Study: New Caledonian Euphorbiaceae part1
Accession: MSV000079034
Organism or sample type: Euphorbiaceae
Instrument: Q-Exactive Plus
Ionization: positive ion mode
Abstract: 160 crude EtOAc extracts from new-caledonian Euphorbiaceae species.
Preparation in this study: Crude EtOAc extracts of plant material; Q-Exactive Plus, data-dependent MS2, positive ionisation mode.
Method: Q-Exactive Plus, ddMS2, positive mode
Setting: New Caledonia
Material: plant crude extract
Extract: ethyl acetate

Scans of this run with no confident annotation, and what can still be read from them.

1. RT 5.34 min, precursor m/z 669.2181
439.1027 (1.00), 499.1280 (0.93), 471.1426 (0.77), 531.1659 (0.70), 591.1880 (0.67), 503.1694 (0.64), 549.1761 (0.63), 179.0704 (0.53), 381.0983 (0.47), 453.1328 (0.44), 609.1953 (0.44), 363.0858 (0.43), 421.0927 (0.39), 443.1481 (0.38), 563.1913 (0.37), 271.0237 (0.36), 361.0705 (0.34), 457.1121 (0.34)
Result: Unassigned.

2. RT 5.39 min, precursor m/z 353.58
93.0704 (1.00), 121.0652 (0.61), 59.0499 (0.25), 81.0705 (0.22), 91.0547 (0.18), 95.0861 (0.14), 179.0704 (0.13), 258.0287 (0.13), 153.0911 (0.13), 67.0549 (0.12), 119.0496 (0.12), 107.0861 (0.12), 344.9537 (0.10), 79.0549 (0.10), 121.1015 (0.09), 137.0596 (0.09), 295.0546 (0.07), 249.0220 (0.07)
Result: By mass alone: 121.0652 C8H9O+, 93.0704 C7H9+, 91.0547 C7H7+, 81.0705 C6H9+, 59.0499 C3H7O+. Commonly read as 91.0547 (benzyl or tropylium), though other structures fit.

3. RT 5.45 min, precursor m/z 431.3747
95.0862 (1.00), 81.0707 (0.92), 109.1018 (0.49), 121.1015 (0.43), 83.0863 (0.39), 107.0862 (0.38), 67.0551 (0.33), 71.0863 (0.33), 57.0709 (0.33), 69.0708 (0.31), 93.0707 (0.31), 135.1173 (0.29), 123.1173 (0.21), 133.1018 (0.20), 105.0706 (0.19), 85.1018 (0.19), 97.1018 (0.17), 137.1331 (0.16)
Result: By mass alone: 109.1018 C8H13+, 107.0862 C8H11+, 95.0862 C7H11+, 83.0863 C6H11+, 81.0707 C6H9+.

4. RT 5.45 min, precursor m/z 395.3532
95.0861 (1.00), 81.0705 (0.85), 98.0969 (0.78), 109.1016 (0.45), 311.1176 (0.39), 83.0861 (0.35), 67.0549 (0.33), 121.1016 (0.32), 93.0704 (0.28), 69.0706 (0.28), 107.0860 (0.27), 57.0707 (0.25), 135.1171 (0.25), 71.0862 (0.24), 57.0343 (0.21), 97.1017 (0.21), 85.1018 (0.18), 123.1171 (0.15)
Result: By mass alone: 109.1016 C8H13+, 98.0969 C6H12N+, 95.0861 C7H11+, 83.0861 C6H11+, 81.0705 C6H9+.

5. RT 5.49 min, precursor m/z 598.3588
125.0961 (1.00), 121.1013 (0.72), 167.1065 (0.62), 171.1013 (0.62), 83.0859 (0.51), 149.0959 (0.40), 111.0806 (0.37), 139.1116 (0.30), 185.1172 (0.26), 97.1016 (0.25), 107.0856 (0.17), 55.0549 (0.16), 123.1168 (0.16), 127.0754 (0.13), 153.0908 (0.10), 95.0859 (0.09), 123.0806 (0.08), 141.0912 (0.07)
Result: By mass alone: 125.0961 C8H13O+, 111.0806 C7H11O+, 107.0856 C8H11+, 97.1016 C7H13+, 83.0859 C6H11+.

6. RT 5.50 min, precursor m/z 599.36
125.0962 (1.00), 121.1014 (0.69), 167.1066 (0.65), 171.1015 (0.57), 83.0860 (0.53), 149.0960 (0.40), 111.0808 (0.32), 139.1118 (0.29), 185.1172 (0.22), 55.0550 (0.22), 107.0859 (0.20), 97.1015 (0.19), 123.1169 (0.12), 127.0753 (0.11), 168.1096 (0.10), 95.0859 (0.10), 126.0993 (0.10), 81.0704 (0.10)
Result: By mass alone: 139.1118 C9H15O+, 125.0962 C8H13O+, 111.0808 C7H11O+, 83.0860 C6H11+, 55.0550 C4H7+.

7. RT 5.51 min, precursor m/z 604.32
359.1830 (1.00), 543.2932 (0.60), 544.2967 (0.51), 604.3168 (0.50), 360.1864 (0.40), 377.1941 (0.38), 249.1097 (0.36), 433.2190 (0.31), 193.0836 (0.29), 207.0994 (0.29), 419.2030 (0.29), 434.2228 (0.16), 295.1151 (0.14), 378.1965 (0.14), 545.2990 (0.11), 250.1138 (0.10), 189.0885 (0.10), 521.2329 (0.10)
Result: Ion formula probably C31H48NaO10+. The selected precursor is its M+1 isotope peak.

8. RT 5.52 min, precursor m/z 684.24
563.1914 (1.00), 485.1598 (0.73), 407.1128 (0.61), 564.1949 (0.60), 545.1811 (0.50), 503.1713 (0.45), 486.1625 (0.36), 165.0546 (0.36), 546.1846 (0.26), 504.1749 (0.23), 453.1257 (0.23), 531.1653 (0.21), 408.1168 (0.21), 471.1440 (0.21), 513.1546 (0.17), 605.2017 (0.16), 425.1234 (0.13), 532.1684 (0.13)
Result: Ion formula probably C35H39O14+. The selected precursor is its M+1 isotope peak.

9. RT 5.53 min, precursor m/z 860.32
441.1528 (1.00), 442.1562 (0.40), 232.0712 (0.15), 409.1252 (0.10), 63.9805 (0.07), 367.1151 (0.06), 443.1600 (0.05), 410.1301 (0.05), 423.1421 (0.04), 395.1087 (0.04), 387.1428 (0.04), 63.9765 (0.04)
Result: Ion formula probably C44H52NaO16+. The selected precursor is its M+1 isotope peak.

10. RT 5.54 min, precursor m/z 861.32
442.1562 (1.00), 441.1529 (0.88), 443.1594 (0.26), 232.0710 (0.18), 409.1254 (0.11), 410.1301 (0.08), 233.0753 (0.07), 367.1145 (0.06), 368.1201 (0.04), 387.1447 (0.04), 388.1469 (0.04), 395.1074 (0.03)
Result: Ion formula probably C44H52NaO16+. The selected precursor is its M+2 isotope peak.

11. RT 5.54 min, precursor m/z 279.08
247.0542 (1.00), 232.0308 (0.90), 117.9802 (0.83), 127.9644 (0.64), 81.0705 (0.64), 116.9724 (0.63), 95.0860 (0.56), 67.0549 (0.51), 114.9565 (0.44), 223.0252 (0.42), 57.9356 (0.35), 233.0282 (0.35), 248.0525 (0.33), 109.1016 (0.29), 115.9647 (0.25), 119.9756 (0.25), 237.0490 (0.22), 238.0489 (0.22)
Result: By mass alone: 109.1016 C8H13+, 95.0860 C7H11+, 81.0705 C6H9+, 67.0549 C5H7+.

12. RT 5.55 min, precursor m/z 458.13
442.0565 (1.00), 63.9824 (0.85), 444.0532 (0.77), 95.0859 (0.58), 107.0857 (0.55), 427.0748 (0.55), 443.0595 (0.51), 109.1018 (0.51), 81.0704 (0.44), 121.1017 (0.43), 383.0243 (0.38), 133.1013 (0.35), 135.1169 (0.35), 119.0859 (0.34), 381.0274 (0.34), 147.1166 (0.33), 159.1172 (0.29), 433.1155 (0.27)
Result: By mass alone: 133.1013 C10H13+, 109.1018 C8H13+, 107.0857 C8H11+, 95.0859 C7H11+, 81.0704 C6H9+.

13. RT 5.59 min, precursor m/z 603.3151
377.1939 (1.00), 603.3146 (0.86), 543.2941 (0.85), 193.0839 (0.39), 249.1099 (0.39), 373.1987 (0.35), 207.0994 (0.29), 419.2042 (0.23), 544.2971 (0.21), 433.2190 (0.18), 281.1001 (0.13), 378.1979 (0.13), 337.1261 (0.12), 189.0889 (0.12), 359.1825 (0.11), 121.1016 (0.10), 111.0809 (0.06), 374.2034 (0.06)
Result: By mass alone: 111.0809 C7H11O+.

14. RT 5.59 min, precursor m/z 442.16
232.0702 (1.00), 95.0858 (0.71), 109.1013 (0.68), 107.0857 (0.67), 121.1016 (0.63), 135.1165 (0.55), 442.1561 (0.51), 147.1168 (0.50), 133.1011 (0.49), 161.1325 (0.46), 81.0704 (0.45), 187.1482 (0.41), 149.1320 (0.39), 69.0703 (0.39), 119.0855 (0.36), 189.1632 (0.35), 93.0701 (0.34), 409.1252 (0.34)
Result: Ion formula probably C24H25O8+. The selected precursor is its M+1 isotope peak.

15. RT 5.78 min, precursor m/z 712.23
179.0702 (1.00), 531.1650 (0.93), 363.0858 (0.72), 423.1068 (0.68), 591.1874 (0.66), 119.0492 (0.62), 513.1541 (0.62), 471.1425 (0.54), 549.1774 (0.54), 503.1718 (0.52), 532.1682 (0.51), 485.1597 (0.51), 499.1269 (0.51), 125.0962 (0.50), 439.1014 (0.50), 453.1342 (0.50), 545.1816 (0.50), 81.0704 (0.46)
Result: Ion C36H39O15+, likely [M+H]+ of C36H38O15; structure open. The selected precursor is its M+1 isotope peak.
